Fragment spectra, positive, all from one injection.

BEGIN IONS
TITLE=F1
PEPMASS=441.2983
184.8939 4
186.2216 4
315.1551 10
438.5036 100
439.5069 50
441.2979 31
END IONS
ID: Tentative composition C26H42NaO4+. Much of the strong signal is not assigned to this ion. RT 9.7 min.

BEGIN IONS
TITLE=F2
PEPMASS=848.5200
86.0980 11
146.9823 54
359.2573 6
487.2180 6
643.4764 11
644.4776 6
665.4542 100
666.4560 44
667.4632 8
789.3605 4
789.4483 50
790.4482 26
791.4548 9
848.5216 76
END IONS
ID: Probably PC 40:10, C48H76NO8P, as [M+Na]+. Estimated probability 0.74. RT 9.2 min.
Annotated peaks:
- 848.5216 = C48H76NNaO8P+ precursor
- 790.4482 = C44H66NNaO8P+ (loss of C4H10)
- 789.4483 = C45H67NaO8P+ (loss of C3H9N)
- 643.4764 = C43H63O4+
- 359.2573 = C21H36NaO3+
- 146.9823 = C2H5NaO4P+

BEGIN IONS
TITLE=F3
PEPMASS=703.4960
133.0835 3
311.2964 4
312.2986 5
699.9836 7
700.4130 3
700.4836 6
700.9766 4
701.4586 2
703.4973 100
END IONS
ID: Tentative composition C36H72NaO11+. RT 9.1 min.

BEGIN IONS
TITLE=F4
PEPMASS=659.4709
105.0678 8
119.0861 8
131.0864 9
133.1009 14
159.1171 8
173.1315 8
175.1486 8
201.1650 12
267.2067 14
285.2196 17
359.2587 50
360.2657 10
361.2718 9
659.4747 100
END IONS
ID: Tentatively CCCCCCCCCCCCCCCCCC(=O)OCCOCCOCCOCCOCCOCCOCCOCCO or a related isomer (C34H68O10, [M+Na]+). Another ion of the same compound would help confirm this. Estimated probability 0.50. RT 9.1 min.
Annotated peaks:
- 659.4747 = C34H68NaO10+ precursor
- 201.1650 = C15H21+
- 175.1486 = C13H19+
- 159.1171 = C12H15+
- 131.0864 = C10H11+
- 119.0861 = C9H11+

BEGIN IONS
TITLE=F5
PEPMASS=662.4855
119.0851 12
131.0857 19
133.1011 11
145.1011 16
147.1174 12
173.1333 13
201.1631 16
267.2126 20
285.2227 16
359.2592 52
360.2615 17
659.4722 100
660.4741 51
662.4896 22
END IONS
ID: Low-mass fragments fit 173.1333 C13H17+, 147.1174 C11H15+, 131.0857 C10H11+. RT 9.1 min.

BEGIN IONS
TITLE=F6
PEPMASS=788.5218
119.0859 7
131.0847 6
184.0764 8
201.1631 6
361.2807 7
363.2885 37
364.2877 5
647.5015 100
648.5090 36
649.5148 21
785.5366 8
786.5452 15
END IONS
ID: Composition C45H75NO8P+; not identified further. RT 9.8 min.

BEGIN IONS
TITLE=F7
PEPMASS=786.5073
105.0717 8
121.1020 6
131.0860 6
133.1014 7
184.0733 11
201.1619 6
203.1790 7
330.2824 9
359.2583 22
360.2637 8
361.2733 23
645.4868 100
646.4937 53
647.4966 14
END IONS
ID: Composition C45H73NO8P+; not identified further. RT 9.5 min.

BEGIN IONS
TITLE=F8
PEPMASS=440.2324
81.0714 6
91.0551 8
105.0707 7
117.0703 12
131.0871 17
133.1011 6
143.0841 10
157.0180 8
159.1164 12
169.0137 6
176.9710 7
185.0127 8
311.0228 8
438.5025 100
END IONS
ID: Low-mass fragments fit 117.0703 C9H9+, 105.0707 C8H9+, 91.0551 C7H7+. RT 9.6 min.

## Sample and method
Source given for the study: food metagenome
Acquired on: maXis
Preparation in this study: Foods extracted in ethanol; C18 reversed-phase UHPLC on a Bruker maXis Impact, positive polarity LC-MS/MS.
Material: food
Method: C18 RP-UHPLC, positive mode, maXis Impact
Extract: ethanol
Dose: 10x dilution
Study: FOOD Project - Plate 1
